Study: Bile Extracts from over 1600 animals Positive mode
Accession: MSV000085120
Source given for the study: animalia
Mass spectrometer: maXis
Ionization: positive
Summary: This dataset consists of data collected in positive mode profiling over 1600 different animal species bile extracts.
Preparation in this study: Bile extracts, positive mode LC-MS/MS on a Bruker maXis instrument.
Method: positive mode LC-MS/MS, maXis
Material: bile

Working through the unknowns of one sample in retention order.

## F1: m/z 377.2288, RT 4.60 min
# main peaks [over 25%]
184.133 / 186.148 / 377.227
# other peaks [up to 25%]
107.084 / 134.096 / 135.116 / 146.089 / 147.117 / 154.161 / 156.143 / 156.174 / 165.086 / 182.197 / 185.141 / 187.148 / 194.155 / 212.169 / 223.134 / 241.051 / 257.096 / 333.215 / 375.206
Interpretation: By mass alone: 156.174 C10H22N+, 147.117 C11H15+, 135.116 C10H15+.

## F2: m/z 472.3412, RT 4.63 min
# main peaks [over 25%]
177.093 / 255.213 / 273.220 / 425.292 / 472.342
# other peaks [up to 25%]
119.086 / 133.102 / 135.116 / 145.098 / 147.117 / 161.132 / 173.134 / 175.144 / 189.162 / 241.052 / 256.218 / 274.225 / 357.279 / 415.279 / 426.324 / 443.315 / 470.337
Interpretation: Tentative composition C29H46NO4+. A better scan would help confirm this.

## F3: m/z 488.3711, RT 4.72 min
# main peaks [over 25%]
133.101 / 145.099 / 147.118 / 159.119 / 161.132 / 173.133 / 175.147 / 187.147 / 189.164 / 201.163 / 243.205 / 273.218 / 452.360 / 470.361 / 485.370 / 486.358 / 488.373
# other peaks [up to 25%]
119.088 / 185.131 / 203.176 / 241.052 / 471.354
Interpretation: Tentative composition C30H50NO4+.
Peaks: 133.101 C10H13+ | 161.132 C12H17+ | 173.133 C13H17+ | 175.147 C13H19+ | 185.131 C14H17+ | 187.147 C14H19+ | 189.164 C14H21+ | 201.163 C15H21+ | 273.218 C19H29O+ | 470.361 C30H48NO3+ (H2O lost) | 488.373 C30H50NO4+ precursor

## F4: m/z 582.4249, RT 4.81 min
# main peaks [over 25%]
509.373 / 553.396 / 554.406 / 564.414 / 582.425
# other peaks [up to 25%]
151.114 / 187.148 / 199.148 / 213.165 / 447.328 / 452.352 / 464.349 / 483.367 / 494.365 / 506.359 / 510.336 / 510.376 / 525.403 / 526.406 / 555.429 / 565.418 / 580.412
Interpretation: Tentative formulas, best first: C35H56N3O4+, score 0.26. Losses from the precursor: H2O to 564.414.

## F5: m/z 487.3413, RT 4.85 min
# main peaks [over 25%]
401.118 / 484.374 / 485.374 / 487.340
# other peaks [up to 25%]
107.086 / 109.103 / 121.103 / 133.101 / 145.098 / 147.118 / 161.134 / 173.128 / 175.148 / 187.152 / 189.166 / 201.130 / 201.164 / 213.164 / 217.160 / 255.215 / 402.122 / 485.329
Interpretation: Tentative composition C30H47O5+. A better scan would help confirm this. Some main peaks are unassigned, so the spectrum may be mixed.

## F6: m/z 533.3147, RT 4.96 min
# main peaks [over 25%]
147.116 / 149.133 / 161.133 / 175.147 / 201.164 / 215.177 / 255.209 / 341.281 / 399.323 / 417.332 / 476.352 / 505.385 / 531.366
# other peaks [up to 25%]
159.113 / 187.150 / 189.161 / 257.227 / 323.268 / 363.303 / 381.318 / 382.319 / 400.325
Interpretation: Tentative composition C27H49O8S+.

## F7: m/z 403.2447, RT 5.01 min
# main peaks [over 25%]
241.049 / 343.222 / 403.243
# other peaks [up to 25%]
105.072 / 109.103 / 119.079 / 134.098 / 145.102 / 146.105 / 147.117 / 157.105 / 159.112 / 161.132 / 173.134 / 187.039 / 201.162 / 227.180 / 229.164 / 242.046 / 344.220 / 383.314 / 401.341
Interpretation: The ion is C24H35O5+. A better scan would help confirm this.

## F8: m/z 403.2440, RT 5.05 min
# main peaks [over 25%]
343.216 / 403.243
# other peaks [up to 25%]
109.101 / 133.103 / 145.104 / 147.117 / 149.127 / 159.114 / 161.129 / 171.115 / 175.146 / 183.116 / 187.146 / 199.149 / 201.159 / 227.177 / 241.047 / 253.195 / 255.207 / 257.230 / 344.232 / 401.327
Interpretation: Tentative composition C24H35O5+. A better scan would help confirm this.

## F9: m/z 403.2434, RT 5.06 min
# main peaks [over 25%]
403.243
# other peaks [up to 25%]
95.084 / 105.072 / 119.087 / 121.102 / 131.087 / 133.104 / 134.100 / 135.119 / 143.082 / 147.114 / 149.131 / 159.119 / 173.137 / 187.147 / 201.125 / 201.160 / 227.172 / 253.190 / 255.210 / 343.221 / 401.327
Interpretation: Tentative composition C24H35O5+. A better scan would help confirm this.

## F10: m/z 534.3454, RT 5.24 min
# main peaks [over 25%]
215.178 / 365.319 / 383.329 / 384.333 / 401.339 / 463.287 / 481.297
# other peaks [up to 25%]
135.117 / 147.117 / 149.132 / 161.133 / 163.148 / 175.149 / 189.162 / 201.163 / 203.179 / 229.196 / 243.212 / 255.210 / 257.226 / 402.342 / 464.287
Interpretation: C27H52NO7S+; most likely C27H48O7S as [M+NH4]+. No structure assigned. Likely class: Steroids and steroid derivatives. A better scan would help confirm this.
Peaks: 135.117 C10H15+ | 147.117 C11H15+ | 149.132 C11H17+ | 161.133 C12H17+ | 163.148 C12H19+ | 175.149 C13H19+ | 189.162 C14H21+ | 201.163 C15H21+ | 203.179 C15H23+ | 215.178 C16H23+ | 255.210 C19H27+ | 257.226 C19H29+ | 463.287 C27H43O4S+ (H9NO3 lost) | 481.297 C27H45O5S+ (2 H2O + NH3 lost)

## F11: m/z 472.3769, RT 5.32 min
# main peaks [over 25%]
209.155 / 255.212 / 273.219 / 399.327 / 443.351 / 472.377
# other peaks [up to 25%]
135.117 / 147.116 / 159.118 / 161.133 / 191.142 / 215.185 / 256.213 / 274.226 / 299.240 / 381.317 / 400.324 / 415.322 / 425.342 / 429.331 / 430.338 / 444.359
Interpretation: Tentative composition C30H50NO3+.
Peaks: 135.117 C10H15+ | 147.116 C11H15+ | 161.133 C12H17+ | 191.142 C13H19O+ | 209.155 C13H21O2+ | 255.212 C19H27+ | 273.219 C19H29O+ | 381.317 C27H41O+ (C3H9NO2 lost) | 399.327 C27H43O2+ (C3H7NO lost) | 400.324 C26H42NO2+ (C4H8O lost) | 415.322 C27H43O3+ (C3H7N lost) | 425.342 C29H45O2+ (CH5NO lost) | 443.351 C29H47O3+ (CH3N lost) | 472.377 C30H50NO3+ precursor

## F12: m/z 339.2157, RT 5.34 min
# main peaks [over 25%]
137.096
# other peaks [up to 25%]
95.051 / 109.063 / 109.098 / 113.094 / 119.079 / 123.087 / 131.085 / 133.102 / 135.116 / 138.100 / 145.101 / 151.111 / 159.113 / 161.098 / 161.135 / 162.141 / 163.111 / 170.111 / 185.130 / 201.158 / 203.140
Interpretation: Tentative composition C19H31O5+. Another ion of the same compound would help confirm this.
Peaks: 109.063 C7H9O+ | 113.094 C7H13O+ | 131.085 C10H11+ | 133.102 C10H13+ | 135.116 C10H15+ | 137.096 C9H13O+ | 145.101 C11H13+ | 151.111 C10H15O+ | 163.111 C11H15O+ | 185.130 C14H17+

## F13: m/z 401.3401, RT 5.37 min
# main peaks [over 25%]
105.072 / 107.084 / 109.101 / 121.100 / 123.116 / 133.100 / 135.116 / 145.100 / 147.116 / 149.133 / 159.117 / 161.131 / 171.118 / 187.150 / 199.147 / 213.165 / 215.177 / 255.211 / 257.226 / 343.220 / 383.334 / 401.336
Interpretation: By mass alone: 159.117 C12H15+, 149.133 C11H17+, 109.101 C8H13+.

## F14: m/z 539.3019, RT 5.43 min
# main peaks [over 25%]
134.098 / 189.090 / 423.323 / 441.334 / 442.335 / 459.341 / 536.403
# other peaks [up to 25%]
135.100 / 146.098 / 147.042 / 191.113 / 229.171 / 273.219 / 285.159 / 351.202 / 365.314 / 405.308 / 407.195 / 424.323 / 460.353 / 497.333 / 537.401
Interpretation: Tentative composition C27H48NaO7S+. A better scan would help confirm this.
Peaks: 189.090 C12H13O2+ | 423.323 C24H48NaO2S+ | 441.334 C27H46NaO3+ (H2O4S lost) | 459.341 C27H48NaO4+ (SO3 lost)

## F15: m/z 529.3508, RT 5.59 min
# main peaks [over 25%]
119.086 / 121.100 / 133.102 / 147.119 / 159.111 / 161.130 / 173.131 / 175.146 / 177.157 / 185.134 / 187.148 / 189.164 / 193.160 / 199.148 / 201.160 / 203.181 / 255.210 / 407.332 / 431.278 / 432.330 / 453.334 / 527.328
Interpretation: Tentative composition C32H49O6+.

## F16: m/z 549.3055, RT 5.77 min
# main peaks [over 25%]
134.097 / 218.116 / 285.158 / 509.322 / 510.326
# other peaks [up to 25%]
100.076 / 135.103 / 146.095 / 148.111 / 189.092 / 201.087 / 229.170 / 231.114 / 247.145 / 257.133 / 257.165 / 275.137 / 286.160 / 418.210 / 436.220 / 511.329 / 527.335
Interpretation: The ion is C27H49O9S+. A better scan would help confirm this. Some main peaks are unassigned, so the spectrum may be mixed.

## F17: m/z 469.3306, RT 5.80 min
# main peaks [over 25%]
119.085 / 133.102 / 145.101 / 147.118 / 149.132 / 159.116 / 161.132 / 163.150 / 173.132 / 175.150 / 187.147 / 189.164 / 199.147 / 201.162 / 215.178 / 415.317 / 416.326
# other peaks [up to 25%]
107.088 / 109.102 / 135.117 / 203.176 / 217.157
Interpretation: C30H45O4+; most likely C30H44O4 as [M+H]+. No structure assigned. Likely class: Prenol lipids.
Candidates for C30H44O4 [M+H]+, with the chance of each: CC1(C(=O)O)CCC2(C)CCC3(C)C(=C2C1)CC(=O)C1C2(C)CCC(=O)C(C)(C)C2CCC13C 0.07 | CC1(C)CCC23CCC4(C)C(CCC5C6(C)CC(=O)C(=O)C(C)(C)C6CCC54C)C2C1OC3=O 0.03 | something else 0.90
Peaks: 109.102 C8H13+ | 119.085 C9H11+ | 133.102 C10H13+ | 135.117 C10H15+ | 145.101 C11H13+ | 147.118 C11H15+ | 149.132 C11H17+ | 159.116 C12H15+ | 161.132 C12H17+ | 173.132 C13H17+ | 187.147 C14H19+ | 189.164 C14H21+ | 199.147 C15H19+ | 201.162 C15H21+ | 215.178 C16H23+ | 217.157 C15H21O+ | 415.317 C27H43O3+ (C3H2O lost)

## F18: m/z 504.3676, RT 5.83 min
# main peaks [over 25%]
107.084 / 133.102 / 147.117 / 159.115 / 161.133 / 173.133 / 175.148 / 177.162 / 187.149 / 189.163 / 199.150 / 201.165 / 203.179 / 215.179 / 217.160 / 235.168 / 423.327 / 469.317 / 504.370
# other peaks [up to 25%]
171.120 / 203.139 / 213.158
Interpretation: Tentative composition C30H50NO5+.
Peaks: 107.084 C8H11+ | 133.102 C10H13+ | 147.117 C11H15+ | 159.115 C12H15+ | 161.133 C12H17+ | 173.133 C13H17+ | 175.148 C13H19+ | 177.162 C13H21+ | 187.149 C14H19+ | 189.163 C14H21+ | 203.179 C15H23+ | 215.179 C16H23+ | 217.160 C15H21O+ | 235.168 C15H23O2+ | 423.327 C29H43O2+ (CH7NO3 lost) | 504.370 C30H50NO5+ precursor

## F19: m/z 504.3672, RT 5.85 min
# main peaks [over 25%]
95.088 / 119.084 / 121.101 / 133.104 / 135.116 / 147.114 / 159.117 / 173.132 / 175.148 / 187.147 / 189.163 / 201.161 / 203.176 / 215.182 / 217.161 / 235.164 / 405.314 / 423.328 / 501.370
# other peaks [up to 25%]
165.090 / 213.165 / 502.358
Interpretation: Tentative composition C28H51NNaO5+. Another ion of the same compound would help confirm this.
Peaks: 119.084 C9H11+ | 121.101 C9H13+ | 135.116 C10H15+ | 159.117 C12H15+ | 165.090 C10H13O2+ | 173.132 C13H17+ | 175.148 C13H19+ | 213.165 C16H21+ | 235.164 C13H24NaO2+

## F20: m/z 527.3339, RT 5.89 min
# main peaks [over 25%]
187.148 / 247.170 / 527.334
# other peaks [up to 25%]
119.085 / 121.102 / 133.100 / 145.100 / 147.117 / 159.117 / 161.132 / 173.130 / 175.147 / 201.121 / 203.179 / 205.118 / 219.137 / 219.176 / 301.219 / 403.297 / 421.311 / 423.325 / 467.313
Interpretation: Tentative composition C32H47O6+.
Peaks: 119.085 C9H11+ | 121.102 C9H13+ | 133.100 C10H13+ | 145.100 C11H13+ | 147.117 C11H15+ | 159.117 C12H15+ | 161.132 C12H17+ | 175.147 C13H19+ | 187.148 C14H19+ | 203.179 C15H23+ | 219.137 C14H19O2+ | 247.170 C16H23O2+ | 403.297 C29H39O+ | 421.311 C29H41O2+ | 423.325 C29H43O2+ | 467.313 C30H43O4+ (C2H4O2 lost) | 527.334 C32H47O6+ precursor

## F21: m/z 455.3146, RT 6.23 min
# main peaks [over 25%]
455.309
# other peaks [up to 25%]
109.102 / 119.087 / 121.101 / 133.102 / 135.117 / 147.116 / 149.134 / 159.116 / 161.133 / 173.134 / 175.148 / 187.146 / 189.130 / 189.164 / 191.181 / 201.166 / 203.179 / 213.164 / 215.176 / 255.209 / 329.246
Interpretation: By mass alone: 161.133 C12H17+, 135.117 C10H15+, 109.102 C8H13+.

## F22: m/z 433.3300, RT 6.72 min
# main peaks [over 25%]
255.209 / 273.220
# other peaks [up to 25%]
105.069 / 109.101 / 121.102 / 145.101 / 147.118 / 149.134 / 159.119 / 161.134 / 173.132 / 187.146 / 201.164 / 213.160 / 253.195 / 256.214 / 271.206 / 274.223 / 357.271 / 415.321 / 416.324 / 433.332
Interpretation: [M+H]+ of C27H44O4; a weak lead is Barbourgenin, CC1C2C(CC3C4CCC5CC(O)CCC5(C)C4CCC32C)OC12CCC(CO)CO2 or something close to it.
Peaks: 147.118 C11H15+ | 173.132 C13H17+ | 255.209 C19H27+ | 271.206 C19H27O+ | 273.220 C19H29O+ | 415.321 C27H43O3+ (H2O lost) | 433.332 C27H45O4+ precursor
